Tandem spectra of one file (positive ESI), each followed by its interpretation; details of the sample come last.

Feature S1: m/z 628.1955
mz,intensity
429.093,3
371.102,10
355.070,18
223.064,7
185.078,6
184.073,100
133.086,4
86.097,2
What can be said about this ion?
Likely siloxane background ion. A better scan would help confirm this. Eluted at 13.8 min.

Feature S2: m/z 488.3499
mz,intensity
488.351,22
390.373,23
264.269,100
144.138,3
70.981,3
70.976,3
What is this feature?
Losses from the precursor: H3PO4 to 390.373. Fragment formulas: 390.373 C26H48NO+, 264.269 C18H34N+. Likely the lipid CerP 26:1;O2 (C26H52NO6P, [M+H-H2O]+). Eluted at 13.8 min.

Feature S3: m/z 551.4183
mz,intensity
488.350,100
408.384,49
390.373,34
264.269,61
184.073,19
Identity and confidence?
Fragment formulas: 488.350 C26H51NO5P+, 408.384 C26H50NO2+, 390.373 C26H48NO+, 264.269 C18H34N+. Tentative composition C28H60N2O6P+. Eluted at 13.8 min.
Structure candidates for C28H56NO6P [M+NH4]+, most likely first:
9% CCCCCCCCCCCCCC=CC(O)C(COP(=O)(O)OCC)NC(=O)CCCCCCC (in silico)
91% none of these

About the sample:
MS platform: Q Exactive
Sample: material: lipid standard mix; run type: standard
Project: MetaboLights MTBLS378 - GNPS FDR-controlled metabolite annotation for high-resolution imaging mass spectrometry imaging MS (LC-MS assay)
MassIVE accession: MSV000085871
